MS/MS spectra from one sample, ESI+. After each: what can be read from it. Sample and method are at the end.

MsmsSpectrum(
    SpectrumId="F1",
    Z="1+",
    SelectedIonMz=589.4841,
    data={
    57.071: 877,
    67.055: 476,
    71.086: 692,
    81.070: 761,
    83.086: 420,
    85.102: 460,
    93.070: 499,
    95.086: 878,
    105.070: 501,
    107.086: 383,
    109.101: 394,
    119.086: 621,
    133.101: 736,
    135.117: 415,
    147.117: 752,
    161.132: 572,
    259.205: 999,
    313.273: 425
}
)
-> Fragments with one fitting formula: 161.132 C12H17+, 119.086 C9H11+, 109.101 C8H13+, 107.086 C8H11+, 105.070 C8H9+, 95.086 C7H11+, 93.070 C7H9+, 85.102 C6H13+, 83.086 C6H11+, 81.070 C6H9+, 71.086 C5H11+, 67.055 C5H7+, 57.071 C4H9+. No formula scored well. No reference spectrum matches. Retention time: 8.2 min.

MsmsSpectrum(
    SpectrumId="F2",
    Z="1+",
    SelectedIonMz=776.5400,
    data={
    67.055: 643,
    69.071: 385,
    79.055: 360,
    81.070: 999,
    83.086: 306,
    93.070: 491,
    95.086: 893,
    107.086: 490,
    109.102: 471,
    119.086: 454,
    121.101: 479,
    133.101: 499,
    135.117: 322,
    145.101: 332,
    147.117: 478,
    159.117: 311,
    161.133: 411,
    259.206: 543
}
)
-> Fragments with one fitting formula: 161.133 C12H17+, 159.117 C12H15+, 145.101 C11H13+, 119.086 C9H11+, 109.102 C8H13+, 107.086 C8H11+, 95.086 C7H11+, 93.070 C7H9+, 83.086 C6H11+, 81.070 C6H9+, 79.055 C6H7+, 69.071 C5H9+, 67.055 C5H7+. No formula scored well. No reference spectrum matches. Retention time: 8.2 min.

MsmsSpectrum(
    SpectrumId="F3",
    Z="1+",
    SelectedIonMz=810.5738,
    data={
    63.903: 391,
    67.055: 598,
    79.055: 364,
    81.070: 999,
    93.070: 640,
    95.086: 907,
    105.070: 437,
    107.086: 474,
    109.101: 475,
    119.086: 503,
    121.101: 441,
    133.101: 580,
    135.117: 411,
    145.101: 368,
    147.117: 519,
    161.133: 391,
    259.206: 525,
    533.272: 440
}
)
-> Fragments with one fitting formula: 161.133 C12H17+, 145.101 C11H13+, 119.086 C9H11+, 109.101 C8H13+, 107.086 C8H11+, 105.070 C8H9+, 95.086 C7H11+, 93.070 C7H9+, 81.070 C6H9+, 79.055 C6H7+, 67.055 C5H7+. No formula scored well. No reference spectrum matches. Retention time: 8.2 min.

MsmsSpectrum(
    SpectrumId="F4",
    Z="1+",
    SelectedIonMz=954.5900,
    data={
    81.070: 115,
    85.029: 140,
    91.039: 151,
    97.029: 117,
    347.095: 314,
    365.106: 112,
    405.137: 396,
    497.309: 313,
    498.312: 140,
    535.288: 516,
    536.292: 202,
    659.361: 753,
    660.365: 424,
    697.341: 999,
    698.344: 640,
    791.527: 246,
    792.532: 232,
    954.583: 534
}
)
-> Fragments with one fitting formula: 97.029 C5H5O2+, 91.039 C3H7O3+, 85.029 C4H5O2+, 81.070 C6H9+. No formula scored well. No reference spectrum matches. Retention time: 8.2 min.

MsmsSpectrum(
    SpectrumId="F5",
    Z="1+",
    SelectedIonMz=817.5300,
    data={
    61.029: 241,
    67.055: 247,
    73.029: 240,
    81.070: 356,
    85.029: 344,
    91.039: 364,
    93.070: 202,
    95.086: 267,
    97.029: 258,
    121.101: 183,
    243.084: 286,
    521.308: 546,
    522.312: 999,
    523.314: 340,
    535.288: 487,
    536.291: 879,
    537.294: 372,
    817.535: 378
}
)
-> Fragments with one fitting formula: 97.029 C5H5O2+, 95.086 C7H11+, 93.070 C7H9+, 91.039 C3H7O3+, 85.029 C4H5O2+, 81.070 C6H9+, 73.029 C3H5O2+, 67.055 C5H7+, 61.029 C2H5O2+. No formula scored well. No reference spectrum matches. Retention time: 8.2 min.

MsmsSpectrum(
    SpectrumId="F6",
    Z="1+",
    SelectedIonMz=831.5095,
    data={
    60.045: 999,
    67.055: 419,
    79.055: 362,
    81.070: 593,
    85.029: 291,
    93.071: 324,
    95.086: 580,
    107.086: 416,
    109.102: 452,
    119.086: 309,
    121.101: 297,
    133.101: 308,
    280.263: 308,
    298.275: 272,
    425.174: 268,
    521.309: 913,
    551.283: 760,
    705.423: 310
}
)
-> Fragments with one fitting formula: 119.086 C9H11+, 109.102 C8H13+, 107.086 C8H11+, 95.086 C7H11+, 93.071 C7H9+, 85.029 C4H5O2+, 81.070 C6H9+, 79.055 C6H7+. No formula scored well. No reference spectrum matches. Retention time: 8.2 min.

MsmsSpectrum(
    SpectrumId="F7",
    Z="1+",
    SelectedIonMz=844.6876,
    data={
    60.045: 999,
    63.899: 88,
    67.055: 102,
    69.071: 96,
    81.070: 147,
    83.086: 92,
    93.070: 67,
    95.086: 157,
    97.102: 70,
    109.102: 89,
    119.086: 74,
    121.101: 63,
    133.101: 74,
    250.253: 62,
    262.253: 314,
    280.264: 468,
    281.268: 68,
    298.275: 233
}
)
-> Fragments with one fitting formula: 119.086 C9H11+, 109.102 C8H13+, 97.102 C7H13+, 95.086 C7H11+, 93.070 C7H9+, 83.086 C6H11+, 81.070 C6H9+, 69.071 C5H9+, 67.055 C5H7+. No formula scored well. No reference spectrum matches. Retention time: 8.2 min.

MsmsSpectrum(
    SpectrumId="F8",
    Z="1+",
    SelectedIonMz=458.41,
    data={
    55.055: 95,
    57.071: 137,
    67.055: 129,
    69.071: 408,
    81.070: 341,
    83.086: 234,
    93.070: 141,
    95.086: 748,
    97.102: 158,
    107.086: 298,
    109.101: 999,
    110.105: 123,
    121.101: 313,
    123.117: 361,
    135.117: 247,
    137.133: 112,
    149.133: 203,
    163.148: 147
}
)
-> Fragments with one fitting formula: 163.148 C12H19+, 149.133 C11H17+, 137.133 C10H17+, 109.101 C8H13+, 107.086 C8H11+, 97.102 C7H13+, 95.086 C7H11+, 93.070 C7H9+, 83.086 C6H11+, 81.070 C6H9+, 69.071 C5H9+, 67.055 C5H7+. No formula scored well. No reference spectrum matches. Retention time: 8.2 min.

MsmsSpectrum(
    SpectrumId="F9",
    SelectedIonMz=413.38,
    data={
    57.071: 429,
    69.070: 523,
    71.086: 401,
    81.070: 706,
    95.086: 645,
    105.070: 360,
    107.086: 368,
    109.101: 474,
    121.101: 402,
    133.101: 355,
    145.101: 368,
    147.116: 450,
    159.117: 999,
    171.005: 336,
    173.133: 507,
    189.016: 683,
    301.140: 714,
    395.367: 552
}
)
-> Fragments with one fitting formula: 173.133 C13H17+, 159.117 C12H15+, 145.101 C11H13+, 109.101 C8H13+, 107.086 C8H11+, 105.070 C8H9+, 95.086 C7H11+, 81.070 C6H9+, 71.086 C5H11+, 69.070 C5H9+, 57.071 C4H9+. No formula scored well. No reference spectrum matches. Retention time: 8.3 min.

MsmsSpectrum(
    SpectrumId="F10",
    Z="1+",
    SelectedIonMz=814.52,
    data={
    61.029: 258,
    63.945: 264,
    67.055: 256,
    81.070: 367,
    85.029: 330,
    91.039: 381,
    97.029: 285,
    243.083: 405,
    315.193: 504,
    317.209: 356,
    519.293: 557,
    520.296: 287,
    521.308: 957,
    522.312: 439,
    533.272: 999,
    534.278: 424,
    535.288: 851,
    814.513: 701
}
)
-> Fragments with one fitting formula: 97.029 C5H5O2+, 91.039 C3H7O3+, 85.029 C4H5O2+, 81.070 C6H9+, 67.055 C5H7+, 61.029 C2H5O2+. No formula scored well. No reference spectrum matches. Retention time: 8.3 min.

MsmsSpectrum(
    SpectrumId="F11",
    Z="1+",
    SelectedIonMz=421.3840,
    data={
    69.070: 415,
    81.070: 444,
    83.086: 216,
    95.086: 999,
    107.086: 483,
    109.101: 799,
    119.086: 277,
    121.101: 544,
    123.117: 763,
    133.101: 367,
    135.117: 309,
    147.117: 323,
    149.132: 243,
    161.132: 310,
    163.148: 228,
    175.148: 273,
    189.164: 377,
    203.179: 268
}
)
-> Fragments with one fitting formula: 163.148 C12H19+, 161.132 C12H17+, 149.132 C11H17+, 119.086 C9H11+, 109.101 C8H13+, 107.086 C8H11+, 95.086 C7H11+, 83.086 C6H11+, 81.070 C6H9+, 69.070 C5H9+. No formula scored well. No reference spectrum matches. Retention time: 8.3 min.

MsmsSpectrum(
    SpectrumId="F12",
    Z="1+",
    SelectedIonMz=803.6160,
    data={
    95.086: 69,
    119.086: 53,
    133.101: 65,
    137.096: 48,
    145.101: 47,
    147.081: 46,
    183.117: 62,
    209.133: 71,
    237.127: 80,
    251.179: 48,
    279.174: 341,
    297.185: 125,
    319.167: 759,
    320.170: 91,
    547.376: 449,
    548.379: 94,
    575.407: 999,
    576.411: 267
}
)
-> Fragments with one fitting formula: 119.086 C9H11+, 95.086 C7H11+. No formula scored well. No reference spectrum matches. Retention time: 8.3 min.

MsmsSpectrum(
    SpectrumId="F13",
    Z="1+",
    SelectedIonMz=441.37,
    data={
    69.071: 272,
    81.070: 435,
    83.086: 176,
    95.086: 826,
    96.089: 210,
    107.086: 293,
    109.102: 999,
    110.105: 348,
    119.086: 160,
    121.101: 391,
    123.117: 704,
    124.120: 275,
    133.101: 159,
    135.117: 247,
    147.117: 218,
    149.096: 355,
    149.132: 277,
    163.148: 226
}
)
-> Fragments with one fitting formula: 163.148 C12H19+, 149.132 C11H17+, 149.096 C10H13O+, 119.086 C9H11+, 109.102 C8H13+, 107.086 C8H11+, 95.086 C7H11+, 83.086 C6H11+, 81.070 C6H9+, 69.071 C5H9+. No formula scored well. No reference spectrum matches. Retention time: 8.3 min.

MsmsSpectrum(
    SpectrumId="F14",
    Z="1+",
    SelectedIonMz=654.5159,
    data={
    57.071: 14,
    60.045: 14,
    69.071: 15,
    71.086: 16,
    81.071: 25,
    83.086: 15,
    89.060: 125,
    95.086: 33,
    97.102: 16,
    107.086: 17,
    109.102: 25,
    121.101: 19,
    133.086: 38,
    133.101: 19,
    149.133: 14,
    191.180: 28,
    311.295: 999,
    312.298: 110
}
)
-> Fragments with one fitting formula: 89.060 C4H9O2+. No formula scored well. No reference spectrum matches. Retention time: 8.4 min.

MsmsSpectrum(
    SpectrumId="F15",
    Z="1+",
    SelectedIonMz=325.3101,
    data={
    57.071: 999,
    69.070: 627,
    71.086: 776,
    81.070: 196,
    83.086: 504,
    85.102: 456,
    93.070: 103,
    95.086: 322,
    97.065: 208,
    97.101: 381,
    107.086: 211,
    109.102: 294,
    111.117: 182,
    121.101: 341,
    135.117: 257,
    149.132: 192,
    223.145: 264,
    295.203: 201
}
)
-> Fragments with one fitting formula: 111.117 C8H15+, 109.102 C8H13+, 107.086 C8H11+, 97.101 C7H13+, 97.065 C6H9O+, 95.086 C7H11+, 93.070 C7H9+, 85.102 C6H13+, 83.086 C6H11+, 81.070 C6H9+, 71.086 C5H11+, 69.070 C5H9+, 57.071 C4H9+. No formula scored well. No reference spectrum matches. Retention time: 8.4 min.

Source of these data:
Source: Euphorbiaceae
MS platform: Q-Exactive Plus
Preparation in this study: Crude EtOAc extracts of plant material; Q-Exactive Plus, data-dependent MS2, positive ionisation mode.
Method: Q-Exactive Plus, ddMS2, positive mode
Setting: New Caledonia
Material: plant crude extract
Extract: ethyl acetate
Study: New Caledonian Euphorbiaceae part1
